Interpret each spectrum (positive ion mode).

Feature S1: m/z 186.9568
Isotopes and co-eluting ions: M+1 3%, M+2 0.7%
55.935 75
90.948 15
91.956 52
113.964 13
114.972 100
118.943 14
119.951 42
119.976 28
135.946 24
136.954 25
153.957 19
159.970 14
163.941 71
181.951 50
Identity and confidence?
Reads as inorganic or metal-containing ion. Retention time: 1.3 min. Collision energy 30.

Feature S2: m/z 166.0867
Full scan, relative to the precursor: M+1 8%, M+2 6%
70.001 4
79.897 5
84.960 24
115.965 5
120.081 100 C8H10N+
121.084 7
124.087 12
142.967 30
What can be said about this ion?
Ion formula probably C9H12NO2+. The call may need more than this one scan. Retention time: 1.3 min. Collision energy 30.
Ranked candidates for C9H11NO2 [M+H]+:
- Phenylalanine, NC(Cc1ccccc1)C(=O)O, p=10%
- other, p=90%

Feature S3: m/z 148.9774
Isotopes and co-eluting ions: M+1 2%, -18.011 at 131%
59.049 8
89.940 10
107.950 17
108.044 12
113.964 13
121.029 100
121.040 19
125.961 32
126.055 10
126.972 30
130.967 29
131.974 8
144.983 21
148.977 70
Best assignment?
Reads as inorganic or metal-containing ion. A better scan would help confirm this. Retention time: 1.3 min. Collision energy 30.

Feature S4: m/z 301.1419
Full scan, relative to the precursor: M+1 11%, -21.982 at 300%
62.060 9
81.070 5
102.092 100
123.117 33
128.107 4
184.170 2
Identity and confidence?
Composition C16H22NaO4+; not identified further. Another ion of the same compound would help confirm this. Much of the strong signal is not assigned to this ion. Retention time: 1.3 min. Collision energy 30.

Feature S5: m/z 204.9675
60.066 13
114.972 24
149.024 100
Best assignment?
Reads as inorganic or metal-containing ion. A better scan would help confirm this. The spectrum may be mixed. Retention time: 1.3 min. Collision energy 30.

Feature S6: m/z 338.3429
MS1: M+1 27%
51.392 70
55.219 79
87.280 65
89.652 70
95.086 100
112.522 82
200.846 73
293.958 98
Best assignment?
Ion formula probably C22H44NO+. Much of the strong signal is not assigned to this ion. Retention time: 1.3 min. Collision energy 30.

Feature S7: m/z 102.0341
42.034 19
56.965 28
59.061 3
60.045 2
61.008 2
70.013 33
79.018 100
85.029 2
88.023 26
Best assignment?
Unassigned. The spectrum may be mixed. Retention time: 1.4 min. Collision energy 30.

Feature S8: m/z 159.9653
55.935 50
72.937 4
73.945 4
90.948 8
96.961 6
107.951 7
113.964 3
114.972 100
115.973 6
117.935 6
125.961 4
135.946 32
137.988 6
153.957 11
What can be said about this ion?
Reads as inorganic or metal-containing ion. The spectrum may be mixed. Retention time: 1.4 min. Collision energy 30.

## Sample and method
Organism or sample type: Acinetobacter johnsonii
Acquired on: Thermo Orbitrap Exploris 120
Study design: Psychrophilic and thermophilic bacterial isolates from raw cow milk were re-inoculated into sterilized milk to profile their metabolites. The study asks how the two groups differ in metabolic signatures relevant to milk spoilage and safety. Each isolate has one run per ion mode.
Run details: treatment: psychrophilic isolate inoculated, 6.5 C for 10 days; group: psychrophile; strain: isolate F22; method: positive ion mode; material: sterilized milk culture
Dataset: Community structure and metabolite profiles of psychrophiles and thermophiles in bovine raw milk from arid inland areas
